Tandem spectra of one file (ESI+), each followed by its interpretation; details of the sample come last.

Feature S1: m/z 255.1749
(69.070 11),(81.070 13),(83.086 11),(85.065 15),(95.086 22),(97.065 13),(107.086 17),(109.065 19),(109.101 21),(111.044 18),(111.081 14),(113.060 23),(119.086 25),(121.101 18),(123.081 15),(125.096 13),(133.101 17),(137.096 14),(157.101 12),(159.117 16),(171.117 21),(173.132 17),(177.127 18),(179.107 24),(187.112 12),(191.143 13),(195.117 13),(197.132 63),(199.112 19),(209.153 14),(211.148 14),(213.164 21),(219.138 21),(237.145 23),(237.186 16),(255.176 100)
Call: Precursor loses C2H2O to 213.164, C4H8 to 199.112, C5H8 to 187.112, C6H6 to 177.127. Low-mass fragments fit 173.132 C13H17+, 171.117 C13H15+, 159.117 C12H15+, 157.101 C12H13+, 133.101 C10H13+, 125.096 C8H13O+, 123.081 C8H11O+, 121.101 C9H13+, 119.086 C9H11+, 111.081 C7H11O+, 109.101 C8H13+, 109.065 C7H9O+, 107.086 C8H11+, 97.065 C6H9O+, 95.086 C7H11+, 85.065 C5H9O+, 83.086 C6H11+, 81.070 C6H9+, 69.070 C5H9+. Formula: undetermined. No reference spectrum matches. RT 5.4 min.

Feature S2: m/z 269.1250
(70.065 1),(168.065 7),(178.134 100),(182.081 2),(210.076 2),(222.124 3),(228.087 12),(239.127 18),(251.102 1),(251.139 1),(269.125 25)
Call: Candidate ion formulas, none certain: C11H17N4O4+ 0.71. Top candidate: [M+H]+ of C11H16N4O4. Under C11H17N4O4+: fragments: 178.134 C10H16N3+, 168.065 C8H10NO3+. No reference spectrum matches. RT 2.7 min.

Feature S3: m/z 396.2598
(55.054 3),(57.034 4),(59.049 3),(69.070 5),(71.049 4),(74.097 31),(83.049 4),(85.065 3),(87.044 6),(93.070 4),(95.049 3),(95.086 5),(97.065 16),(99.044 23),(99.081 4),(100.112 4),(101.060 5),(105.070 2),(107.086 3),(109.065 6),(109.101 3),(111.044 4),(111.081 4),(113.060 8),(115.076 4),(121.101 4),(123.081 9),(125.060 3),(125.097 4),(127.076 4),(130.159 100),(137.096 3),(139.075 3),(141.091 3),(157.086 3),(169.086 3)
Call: Ion formula probably C18H38NO8+. Confidence 0.78. RT 5.1 min.
Assigned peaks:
m/z 69.070 C5H9+
m/z 71.049 C4H7O+
m/z 74.097 C4H12N+
m/z 83.049 C5H7O+
m/z 87.044 C4H7O2+
m/z 95.086 C7H11+
m/z 97.065 C6H9O+
m/z 99.044 C5H7O2+
m/z 99.081 C6H11O+
m/z 101.060 C5H9O2+
m/z 109.065 C7H9O+
m/z 111.081 C7H11O+
m/z 113.060 C6H9O2+
m/z 115.076 C6H11O2+
m/z 121.101 C9H13+
m/z 123.081 C8H11O+
m/z 130.159 C8H20N+

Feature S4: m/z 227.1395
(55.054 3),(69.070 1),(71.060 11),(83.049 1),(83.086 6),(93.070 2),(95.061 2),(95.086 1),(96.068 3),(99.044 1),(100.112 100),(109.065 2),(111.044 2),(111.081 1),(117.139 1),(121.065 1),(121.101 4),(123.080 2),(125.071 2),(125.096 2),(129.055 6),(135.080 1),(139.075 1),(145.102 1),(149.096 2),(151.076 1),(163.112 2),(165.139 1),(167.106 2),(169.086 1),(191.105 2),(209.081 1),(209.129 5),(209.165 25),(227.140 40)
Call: Ion formula probably C11H19N2O3+. Confidence 0.54. RT 3.1 min.
Assigned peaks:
m/z 71.060 C3H7N2+ loss of C8H12O3
m/z 83.086 C6H11+ loss of C5H8N2O3
m/z 100.112 C6H14N+ loss of C5H5NO3
m/z 129.055 C6H9O3+ loss of C5H10N2
m/z 209.129 C11H17N2O2+ loss of H2O
m/z 227.140 C11H19N2O3+ precursor

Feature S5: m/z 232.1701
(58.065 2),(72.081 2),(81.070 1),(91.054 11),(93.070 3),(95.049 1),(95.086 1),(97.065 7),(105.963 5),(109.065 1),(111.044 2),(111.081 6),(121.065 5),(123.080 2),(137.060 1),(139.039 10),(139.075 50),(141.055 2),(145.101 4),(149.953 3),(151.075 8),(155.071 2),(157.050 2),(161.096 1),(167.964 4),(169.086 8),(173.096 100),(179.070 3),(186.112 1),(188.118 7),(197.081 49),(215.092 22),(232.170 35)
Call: Composition C15H22NO+; not identified further. RT 3.1 min.

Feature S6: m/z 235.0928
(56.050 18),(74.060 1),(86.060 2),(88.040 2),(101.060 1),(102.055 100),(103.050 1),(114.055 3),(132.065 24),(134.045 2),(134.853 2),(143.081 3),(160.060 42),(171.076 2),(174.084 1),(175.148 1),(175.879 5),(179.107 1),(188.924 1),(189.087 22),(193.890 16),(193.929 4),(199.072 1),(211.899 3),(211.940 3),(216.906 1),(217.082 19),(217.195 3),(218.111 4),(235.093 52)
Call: [M+H]+ of C8H14N2O6, probably Ethylenediaminetriacetic acid, O=C(O)CNCCN(CC(=O)O)CC(=O)O. Likely class: Carboxylic acids and derivatives. Confidence 0.70. RT 0.9 min.
Assigned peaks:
m/z 56.050 C3H6N+ loss of C5H9NO6
m/z 102.055 C4H8NO2+ from *CCNCC(=O)O
m/z 132.065 C5H10NO3+ loss of C3H5NO3
m/z 160.060 C6H10NO4+ from *CCN(CC(=O)O)CC(=O)O
m/z 189.087 C7H13N2O4+ loss of CH2O2
m/z 217.082 C8H13N2O5+ loss of H2O
m/z 235.093 C8H15N2O6+ precursor
Possible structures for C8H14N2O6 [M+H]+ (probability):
Ethylenediaminetriacetic acid, O=C(O)CNCCN(CC(=O)O)CC(=O)O, p=0.70
not listed, p=0.30

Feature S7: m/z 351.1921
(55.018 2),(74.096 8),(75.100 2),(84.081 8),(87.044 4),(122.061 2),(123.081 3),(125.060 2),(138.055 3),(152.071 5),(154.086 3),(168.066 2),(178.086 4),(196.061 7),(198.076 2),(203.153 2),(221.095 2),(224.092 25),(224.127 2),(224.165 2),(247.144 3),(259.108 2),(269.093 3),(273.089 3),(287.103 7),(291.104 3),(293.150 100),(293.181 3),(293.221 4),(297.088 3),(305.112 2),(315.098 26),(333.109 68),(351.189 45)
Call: Low-mass fragments fit 84.081 C5H10N+, 74.096 C4H12N+. Formula: undetermined. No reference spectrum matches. RT 3.0 min.

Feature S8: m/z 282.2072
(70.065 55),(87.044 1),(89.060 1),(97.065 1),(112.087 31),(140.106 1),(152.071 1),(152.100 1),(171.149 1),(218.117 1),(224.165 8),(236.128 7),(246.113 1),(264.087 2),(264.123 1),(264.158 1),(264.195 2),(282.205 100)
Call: Ion C16H28NO3+, likely [M+H]+ of C16H27NO3; structure open. Confidence 0.72. RT 3.1 min.
Assigned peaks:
m/z 70.065 C4H8N+
m/z 224.165 C13H22NO2+ loss of C3H6O
m/z 282.205 C16H28NO3+ precursor

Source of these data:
Source given for the study: Cyanobacteria
Instrument: Q Exactive
Study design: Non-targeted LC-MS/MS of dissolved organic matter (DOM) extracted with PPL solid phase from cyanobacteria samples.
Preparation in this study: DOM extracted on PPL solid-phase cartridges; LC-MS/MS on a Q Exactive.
Material: dissolved organic matter PPL extract
Extract: PPL solid phase extraction
Project: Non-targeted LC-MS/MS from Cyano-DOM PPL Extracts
